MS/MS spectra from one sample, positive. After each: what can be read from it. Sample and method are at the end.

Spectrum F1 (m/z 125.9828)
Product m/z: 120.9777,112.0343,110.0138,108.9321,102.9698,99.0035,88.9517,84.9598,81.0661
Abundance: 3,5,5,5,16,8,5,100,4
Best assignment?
Likely calcium adduct ion: CaC3H4NO2+. Confidence 0.89. Retention 1.3 min.

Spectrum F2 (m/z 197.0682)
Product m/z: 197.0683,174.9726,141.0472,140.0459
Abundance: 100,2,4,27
annotation: precursor,-,-,C3H11NO3P+ (loss of C2H3NO)
Identity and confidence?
Tentative composition C5H14N2O4P+. Confidence 0.51. Retention 1.6 min.

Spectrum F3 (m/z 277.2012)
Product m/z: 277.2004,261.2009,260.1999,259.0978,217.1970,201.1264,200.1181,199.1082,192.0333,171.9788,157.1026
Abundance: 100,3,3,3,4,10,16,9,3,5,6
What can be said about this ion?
Ranked ion formulas (unconfirmed): C15H25N4O+ 0.11. Retention 2.7 min.

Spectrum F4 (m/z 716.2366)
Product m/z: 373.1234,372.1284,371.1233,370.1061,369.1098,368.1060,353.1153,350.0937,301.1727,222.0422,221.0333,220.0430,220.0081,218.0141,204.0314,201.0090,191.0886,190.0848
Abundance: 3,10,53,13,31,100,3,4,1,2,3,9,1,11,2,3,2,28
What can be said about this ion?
Ranked ion formulas (unconfirmed): C24H47NO21P+ 0.10. Retention 2.8 min.

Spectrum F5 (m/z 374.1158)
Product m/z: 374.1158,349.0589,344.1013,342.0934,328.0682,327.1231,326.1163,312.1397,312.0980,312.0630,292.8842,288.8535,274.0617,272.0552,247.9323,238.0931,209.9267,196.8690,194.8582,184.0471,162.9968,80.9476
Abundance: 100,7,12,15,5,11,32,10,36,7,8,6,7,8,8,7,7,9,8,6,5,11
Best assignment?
Mass differences fit CH2O to 344.1013. Retention 2.9 min.

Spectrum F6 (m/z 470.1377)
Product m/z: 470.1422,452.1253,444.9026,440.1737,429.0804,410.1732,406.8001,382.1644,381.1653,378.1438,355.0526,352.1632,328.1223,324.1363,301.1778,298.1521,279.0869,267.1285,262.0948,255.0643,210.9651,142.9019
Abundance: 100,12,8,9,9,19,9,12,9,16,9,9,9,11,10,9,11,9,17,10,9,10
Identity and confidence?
Mass differences fit H2O to 452.1253. Ranked ion formulas (unconfirmed): C23H24N3O6S+ 0.17; C20H25FN3O7S+ 0.16. Retention 3.3 min.

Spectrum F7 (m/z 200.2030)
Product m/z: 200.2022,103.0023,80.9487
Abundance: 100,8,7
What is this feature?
Tentative composition C12H26NO+. A better scan would help confirm this. Retention 4.3 min.

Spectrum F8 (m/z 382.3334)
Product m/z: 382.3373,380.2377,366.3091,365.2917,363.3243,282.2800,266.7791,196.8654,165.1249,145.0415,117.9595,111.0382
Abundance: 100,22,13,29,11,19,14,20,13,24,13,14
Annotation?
Tentative composition C23H44NO3+. A better scan would help confirm this. Retention 5.2 min.

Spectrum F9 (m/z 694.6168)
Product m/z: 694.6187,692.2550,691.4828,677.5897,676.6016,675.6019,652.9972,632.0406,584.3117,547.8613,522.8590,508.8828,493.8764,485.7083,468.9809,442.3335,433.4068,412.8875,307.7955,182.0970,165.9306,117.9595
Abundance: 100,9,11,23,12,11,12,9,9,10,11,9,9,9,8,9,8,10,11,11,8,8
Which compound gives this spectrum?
Mass differences fit NH3 to 677.5897, H2O to 676.6016. Retention 6.6 min.

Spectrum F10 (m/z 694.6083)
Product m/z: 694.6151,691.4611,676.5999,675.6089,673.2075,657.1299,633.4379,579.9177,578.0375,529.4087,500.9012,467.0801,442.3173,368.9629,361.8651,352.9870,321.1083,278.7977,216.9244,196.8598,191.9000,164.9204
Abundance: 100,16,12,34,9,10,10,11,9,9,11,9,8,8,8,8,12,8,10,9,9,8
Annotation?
Mass differences fit H2O to 676.5999. Retention 6.8 min.

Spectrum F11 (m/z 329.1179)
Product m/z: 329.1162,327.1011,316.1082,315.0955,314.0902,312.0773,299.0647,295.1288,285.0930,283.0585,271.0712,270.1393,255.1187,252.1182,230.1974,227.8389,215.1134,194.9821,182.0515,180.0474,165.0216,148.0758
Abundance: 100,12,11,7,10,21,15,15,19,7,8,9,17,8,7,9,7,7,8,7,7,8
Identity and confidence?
Mass differences fit H2S to 295.1288, C2H2O3 to 255.1187. Retention 7.4 min.

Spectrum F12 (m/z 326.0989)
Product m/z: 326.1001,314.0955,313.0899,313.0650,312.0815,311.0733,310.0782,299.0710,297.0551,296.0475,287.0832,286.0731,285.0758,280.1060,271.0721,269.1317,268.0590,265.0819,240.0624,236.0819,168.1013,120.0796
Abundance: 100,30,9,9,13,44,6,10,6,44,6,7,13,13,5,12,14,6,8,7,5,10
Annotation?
Ranked ion formulas (unconfirmed): C13H16N3O7+ 0.20. Retention 7.5 min.

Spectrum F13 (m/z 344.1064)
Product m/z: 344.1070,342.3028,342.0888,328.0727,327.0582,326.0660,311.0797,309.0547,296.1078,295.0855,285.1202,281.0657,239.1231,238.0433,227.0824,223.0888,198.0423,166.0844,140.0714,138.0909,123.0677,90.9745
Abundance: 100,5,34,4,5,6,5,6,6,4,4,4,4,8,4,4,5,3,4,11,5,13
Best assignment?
Ranked ion formulas (unconfirmed): C15H17F3N3OS+ 0.63. Top candidate: [M+H]+ of C15H16F3N3OS. Assuming C15H17F3N3OS+: main product ions: 328.0727 C14H13F3N3OS+, 285.1202 C14H16F3N2O+, 239.1231 C14H17F2O+, 238.0433 C10H9FN3OS+, 223.0888 C11H15N2OS+, 166.0844 C7H11F3N+, 138.0909 C8H12NO+. Retention 7.5 min.

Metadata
Organism: Homo sapiens
Mass spectrometer: maXis
This injection: run type: standard
Study: DrugMetabolism
